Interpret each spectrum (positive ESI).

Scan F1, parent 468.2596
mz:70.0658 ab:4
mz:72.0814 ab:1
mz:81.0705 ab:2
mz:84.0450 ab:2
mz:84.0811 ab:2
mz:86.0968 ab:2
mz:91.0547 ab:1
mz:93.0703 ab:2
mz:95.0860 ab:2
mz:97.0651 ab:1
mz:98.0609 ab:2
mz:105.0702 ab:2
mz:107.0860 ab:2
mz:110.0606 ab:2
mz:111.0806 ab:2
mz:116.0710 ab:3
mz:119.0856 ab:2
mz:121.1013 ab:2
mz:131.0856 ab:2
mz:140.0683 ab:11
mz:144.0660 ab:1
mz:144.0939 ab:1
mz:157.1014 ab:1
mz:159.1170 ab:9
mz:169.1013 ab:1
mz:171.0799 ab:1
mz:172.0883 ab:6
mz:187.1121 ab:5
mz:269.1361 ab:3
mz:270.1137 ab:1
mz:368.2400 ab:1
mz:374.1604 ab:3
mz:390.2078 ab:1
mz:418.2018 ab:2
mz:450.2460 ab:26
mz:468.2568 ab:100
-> By mass alone: 159.1170 C12H15+, 116.0710 C5H10NO2+, 70.0658 C4H8N+. Often a marker: 70.0658 (proline immonium); isomers are possible. Elutes at 593 s.

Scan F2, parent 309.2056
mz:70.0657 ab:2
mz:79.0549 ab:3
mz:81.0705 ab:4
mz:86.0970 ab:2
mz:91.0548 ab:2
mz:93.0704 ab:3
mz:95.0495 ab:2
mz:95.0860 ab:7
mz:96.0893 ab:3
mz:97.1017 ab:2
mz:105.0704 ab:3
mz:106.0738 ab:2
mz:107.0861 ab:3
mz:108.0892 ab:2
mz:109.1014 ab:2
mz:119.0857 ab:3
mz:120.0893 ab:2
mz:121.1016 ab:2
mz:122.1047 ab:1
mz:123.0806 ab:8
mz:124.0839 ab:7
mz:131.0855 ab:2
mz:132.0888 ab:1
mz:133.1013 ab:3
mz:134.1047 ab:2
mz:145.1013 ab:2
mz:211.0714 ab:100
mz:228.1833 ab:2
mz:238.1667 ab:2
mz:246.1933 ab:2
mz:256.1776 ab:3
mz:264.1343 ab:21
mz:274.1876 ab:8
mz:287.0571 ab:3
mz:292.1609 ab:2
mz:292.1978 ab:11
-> The ion is C18H29O4+. This scan alone may not settle the call. Some main peaks are unassigned, so the spectrum may be mixed. Elutes at 585 s.

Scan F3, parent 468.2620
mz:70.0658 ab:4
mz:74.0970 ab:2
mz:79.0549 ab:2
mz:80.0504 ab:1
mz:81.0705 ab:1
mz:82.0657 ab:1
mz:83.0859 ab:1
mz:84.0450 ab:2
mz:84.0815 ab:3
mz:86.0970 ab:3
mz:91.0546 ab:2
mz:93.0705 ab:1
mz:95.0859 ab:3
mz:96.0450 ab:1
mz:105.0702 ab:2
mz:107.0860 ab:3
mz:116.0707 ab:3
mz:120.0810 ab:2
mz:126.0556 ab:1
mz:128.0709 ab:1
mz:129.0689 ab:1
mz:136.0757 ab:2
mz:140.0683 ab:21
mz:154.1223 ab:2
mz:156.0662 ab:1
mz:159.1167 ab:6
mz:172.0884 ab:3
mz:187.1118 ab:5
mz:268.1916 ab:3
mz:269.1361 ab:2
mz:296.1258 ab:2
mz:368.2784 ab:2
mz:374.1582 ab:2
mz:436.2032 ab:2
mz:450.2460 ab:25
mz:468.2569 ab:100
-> By mass alone: 107.0860 C8H11+, 95.0859 C7H11+, 86.0970 C5H12N+. Elutes at 596 s.

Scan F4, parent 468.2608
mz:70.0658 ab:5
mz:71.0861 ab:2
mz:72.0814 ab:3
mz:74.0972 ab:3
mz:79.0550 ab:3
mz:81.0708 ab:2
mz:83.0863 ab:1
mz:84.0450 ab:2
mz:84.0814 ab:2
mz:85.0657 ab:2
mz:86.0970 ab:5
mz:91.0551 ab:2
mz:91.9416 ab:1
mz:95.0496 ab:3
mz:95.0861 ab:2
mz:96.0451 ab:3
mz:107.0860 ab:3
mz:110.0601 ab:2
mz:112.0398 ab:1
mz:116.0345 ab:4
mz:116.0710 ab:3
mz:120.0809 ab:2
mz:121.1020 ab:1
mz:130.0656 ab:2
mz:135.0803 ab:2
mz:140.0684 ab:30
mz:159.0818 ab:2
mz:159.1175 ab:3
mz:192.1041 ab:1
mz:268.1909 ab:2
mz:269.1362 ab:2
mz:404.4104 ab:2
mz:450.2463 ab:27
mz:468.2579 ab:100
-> By mass alone: 116.0345 C4H6NO3+, 86.0970 C5H12N+, 70.0658 C4H8N+. Often a marker: 86.0970 (leucine or isoleucine immonium), 70.0658 (proline immonium); isomers are possible. Elutes at 597 s.

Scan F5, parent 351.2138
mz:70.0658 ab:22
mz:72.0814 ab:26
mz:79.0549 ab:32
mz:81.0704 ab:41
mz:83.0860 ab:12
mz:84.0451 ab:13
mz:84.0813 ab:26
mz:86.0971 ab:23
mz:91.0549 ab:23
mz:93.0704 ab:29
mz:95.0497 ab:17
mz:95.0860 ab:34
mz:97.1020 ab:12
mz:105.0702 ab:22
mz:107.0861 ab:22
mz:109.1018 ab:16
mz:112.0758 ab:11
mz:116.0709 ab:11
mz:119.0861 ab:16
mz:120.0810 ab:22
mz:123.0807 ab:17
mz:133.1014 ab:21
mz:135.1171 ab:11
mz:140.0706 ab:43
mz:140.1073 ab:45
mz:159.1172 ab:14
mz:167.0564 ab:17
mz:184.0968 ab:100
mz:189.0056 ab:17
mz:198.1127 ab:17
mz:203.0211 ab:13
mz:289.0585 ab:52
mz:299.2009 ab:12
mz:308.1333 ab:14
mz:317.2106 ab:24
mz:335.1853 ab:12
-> By mass alone: 140.1073 C8H14NO+, 140.0706 C7H10NO2+, 81.0704 C6H9+. Elutes at 583 s.

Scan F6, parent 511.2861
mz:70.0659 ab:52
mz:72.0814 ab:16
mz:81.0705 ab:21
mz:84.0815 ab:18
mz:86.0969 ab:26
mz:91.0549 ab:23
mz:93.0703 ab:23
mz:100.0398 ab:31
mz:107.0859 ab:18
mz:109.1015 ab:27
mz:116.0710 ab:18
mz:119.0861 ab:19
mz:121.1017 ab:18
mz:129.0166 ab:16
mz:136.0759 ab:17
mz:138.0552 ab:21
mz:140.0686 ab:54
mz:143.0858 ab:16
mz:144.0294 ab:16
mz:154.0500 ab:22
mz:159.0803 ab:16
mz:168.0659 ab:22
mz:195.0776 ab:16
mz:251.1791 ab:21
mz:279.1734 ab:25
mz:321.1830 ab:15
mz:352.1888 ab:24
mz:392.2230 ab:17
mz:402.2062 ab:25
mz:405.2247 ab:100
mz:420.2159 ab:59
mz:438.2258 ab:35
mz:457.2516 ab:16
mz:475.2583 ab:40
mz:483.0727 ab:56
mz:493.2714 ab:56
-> By mass alone: 109.1015 C8H13+, 100.0398 C4H6NO2+, 86.0969 C5H12N+. Often a marker: 86.0969 (leucine or isoleucine immonium); isomers are possible. Elutes at 587 s.

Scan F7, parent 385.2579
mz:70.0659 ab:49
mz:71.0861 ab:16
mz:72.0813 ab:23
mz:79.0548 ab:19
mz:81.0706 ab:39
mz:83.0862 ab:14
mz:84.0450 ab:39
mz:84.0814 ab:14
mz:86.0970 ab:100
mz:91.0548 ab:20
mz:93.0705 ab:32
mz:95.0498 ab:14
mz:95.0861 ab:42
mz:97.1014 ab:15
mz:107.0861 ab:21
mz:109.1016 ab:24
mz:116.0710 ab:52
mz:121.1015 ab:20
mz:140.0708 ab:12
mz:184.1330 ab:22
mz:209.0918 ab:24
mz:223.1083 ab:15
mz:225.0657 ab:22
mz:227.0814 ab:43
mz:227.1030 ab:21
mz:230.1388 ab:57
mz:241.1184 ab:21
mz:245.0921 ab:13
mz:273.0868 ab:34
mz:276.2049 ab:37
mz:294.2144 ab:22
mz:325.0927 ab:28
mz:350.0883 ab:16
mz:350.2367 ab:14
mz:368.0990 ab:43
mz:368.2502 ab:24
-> By mass alone: 116.0710 C5H10NO2+, 95.0861 C7H11+, 86.0970 C5H12N+. Often a marker: 86.0970 (leucine or isoleucine immonium); isomers are possible. Elutes at 595 s.

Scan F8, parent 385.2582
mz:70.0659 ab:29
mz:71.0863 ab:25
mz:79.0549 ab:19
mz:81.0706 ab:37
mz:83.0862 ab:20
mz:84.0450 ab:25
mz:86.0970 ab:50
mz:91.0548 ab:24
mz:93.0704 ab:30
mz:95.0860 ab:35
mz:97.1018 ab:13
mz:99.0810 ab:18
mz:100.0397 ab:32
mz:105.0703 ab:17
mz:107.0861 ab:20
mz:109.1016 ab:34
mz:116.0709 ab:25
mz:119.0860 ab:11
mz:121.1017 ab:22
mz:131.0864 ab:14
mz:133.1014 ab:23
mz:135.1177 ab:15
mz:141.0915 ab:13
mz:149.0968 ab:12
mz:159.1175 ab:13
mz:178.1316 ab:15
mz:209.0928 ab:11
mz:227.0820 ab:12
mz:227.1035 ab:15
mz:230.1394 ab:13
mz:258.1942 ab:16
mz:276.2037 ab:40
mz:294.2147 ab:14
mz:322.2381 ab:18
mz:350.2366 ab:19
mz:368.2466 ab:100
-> By mass alone: 109.1016 C8H13+, 95.0860 C7H11+, 86.0970 C5H12N+. Often a marker: 86.0970 (leucine or isoleucine immonium); isomers are possible. Elutes at 599 s.

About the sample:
Organism: Streptomyces clavuligerus
Mass spectrometer: Q Exactive
Genotype: nocE overexpression
Extract: methanol
Title: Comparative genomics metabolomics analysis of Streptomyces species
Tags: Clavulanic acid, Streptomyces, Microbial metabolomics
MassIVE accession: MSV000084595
